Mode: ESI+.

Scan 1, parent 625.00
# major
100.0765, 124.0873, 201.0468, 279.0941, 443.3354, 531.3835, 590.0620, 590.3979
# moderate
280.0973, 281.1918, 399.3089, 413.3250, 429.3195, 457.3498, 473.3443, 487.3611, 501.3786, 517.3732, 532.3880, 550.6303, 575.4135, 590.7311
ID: Reads as siloxane background ion. A better scan would help confirm this. (p = 0.93). Observed at 870 s.

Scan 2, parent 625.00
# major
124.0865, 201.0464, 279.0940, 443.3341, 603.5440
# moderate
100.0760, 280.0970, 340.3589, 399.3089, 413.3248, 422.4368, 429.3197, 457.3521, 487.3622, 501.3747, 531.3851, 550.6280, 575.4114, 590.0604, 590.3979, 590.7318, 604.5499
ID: Reads as siloxane background ion. A better scan would help confirm this. (p = 0.93). Observed at 872 s.

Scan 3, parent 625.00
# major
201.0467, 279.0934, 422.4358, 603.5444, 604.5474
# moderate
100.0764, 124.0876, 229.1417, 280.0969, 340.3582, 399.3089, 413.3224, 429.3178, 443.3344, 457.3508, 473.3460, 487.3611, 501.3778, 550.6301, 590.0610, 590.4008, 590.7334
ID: Reads as siloxane background ion. A better scan would help confirm this. (p = 0.93). Observed at 872 s.

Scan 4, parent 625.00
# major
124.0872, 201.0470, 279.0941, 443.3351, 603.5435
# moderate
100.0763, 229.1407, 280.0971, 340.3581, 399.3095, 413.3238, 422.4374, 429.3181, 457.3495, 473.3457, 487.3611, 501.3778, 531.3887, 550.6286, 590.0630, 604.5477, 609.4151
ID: Reads as siloxane background ion. A better scan would help confirm this. (p = 0.93). Observed at 874 s.

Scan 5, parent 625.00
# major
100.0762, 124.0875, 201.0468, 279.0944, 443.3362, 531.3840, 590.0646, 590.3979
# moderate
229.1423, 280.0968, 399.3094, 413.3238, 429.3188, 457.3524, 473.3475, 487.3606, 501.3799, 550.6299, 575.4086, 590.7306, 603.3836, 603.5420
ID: Reads as siloxane background ion. A better scan would help confirm this. (p = 0.93). Observed at 871 s.

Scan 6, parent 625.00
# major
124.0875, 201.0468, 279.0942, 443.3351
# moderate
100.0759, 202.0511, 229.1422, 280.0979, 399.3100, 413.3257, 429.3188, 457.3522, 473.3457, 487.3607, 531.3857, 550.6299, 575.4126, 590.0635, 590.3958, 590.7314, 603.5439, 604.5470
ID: Reads as siloxane background ion. A better scan would help confirm this. (p = 0.93). Observed at 871 s.

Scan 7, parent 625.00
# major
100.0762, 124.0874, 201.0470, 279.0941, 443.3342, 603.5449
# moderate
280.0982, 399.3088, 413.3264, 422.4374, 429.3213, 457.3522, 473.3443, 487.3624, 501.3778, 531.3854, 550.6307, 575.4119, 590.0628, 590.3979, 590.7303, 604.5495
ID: Reads as siloxane background ion. A better scan would help confirm this. (p = 0.93). Observed at 871 s.

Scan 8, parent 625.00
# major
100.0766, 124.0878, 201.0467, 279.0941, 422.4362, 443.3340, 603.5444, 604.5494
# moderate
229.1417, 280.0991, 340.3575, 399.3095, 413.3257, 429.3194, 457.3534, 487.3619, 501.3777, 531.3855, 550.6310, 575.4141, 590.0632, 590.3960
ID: Reads as siloxane background ion. A better scan would help confirm this. (p = 0.93). Observed at 872 s.

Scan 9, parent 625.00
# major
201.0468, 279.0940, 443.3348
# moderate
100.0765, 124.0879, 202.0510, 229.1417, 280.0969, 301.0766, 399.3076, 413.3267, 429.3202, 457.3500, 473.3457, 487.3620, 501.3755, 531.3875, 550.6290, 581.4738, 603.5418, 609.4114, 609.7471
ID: Reads as siloxane background ion. A better scan would help confirm this. (p = 0.93). Observed at 874 s.

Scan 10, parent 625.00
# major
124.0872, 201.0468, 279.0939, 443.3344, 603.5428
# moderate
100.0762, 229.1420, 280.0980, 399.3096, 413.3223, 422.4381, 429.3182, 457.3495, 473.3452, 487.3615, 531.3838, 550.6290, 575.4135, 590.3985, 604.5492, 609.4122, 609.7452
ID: Reads as siloxane background ion. A better scan would help confirm this. (p = 0.93). Observed at 874 s.

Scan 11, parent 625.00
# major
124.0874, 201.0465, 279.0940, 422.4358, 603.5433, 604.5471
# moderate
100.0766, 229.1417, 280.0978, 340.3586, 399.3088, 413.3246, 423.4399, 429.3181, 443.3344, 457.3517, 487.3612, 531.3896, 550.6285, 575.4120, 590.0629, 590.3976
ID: Reads as siloxane background ion. A better scan would help confirm this. (p = 0.93). Observed at 873 s.

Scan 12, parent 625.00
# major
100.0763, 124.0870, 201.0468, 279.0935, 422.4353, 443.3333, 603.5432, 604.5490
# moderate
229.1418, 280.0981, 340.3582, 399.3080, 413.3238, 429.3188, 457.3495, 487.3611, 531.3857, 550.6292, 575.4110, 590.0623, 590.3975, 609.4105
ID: Reads as siloxane background ion. A better scan would help confirm this. (p = 0.93). Observed at 873 s.

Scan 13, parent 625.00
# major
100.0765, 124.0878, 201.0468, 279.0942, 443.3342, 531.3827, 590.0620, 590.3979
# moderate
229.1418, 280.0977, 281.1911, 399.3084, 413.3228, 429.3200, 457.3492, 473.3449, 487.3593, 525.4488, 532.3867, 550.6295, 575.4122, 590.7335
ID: Reads as siloxane background ion. A better scan would help confirm this. (p = 0.93). Observed at 870 s.

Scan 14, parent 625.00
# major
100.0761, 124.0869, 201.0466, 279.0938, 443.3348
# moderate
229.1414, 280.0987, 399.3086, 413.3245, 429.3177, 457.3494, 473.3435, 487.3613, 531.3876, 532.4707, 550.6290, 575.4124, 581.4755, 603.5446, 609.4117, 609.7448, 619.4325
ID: Reads as siloxane background ion. A better scan would help confirm this. (p = 0.93). Observed at 875 s.

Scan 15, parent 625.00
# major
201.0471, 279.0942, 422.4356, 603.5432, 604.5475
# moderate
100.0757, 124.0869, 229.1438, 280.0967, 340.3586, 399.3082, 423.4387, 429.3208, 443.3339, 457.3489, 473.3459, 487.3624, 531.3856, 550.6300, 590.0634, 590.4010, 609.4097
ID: Reads as siloxane background ion. A better scan would help confirm this. (p = 0.93). Observed at 873 s.

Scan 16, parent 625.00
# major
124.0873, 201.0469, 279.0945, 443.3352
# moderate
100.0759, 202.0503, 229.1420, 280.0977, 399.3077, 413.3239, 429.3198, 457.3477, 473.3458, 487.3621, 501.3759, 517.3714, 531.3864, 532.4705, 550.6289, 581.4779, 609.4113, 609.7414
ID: Reads as siloxane background ion. A better scan would help confirm this. (p = 0.93). Observed at 875 s.

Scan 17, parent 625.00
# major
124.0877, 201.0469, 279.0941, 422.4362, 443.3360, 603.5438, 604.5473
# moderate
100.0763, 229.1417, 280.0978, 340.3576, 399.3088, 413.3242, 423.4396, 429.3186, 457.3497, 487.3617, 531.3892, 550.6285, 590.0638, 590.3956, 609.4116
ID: Reads as siloxane background ion. A better scan would help confirm this. (p = 0.93). Observed at 873 s.

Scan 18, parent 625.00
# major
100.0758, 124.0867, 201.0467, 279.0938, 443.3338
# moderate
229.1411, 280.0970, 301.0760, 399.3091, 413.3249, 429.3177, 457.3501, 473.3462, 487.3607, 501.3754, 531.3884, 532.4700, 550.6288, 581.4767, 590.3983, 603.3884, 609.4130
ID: Reads as siloxane background ion. A better scan would help confirm this. (p = 0.93). Observed at 875 s.

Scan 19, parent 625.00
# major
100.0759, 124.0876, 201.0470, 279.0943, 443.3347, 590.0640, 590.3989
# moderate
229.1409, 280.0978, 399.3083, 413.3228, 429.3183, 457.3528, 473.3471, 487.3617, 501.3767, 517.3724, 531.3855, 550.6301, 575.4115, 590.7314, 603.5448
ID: Reads as siloxane background ion. A better scan would help confirm this. (p = 0.93). Observed at 871 s.

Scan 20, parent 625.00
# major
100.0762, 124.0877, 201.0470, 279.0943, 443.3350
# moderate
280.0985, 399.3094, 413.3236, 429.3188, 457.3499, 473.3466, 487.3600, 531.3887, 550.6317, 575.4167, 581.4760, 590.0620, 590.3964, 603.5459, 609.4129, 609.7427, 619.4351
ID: Reads as siloxane background ion. A better scan would help confirm this. (p = 0.93). Observed at 875 s.

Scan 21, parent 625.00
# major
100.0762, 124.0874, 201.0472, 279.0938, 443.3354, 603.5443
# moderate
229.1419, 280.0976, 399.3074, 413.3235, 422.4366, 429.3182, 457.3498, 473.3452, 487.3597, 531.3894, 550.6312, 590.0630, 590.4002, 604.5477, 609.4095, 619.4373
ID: Reads as siloxane background ion. A better scan would help confirm this. (p = 0.93). Observed at 874 s.

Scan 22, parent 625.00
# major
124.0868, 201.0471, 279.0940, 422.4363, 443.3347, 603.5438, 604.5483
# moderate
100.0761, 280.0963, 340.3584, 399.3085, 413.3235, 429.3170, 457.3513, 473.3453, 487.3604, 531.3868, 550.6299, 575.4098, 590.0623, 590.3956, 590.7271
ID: Reads as siloxane background ion. A better scan would help confirm this. (p = 0.93). Observed at 872 s.

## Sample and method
Source given for the study: cover crops
Setting: hydroponic
Method: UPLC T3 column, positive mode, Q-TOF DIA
Material: root exudate
Title: CoverCrop RootExudates LCMS/MS DIA
Accession: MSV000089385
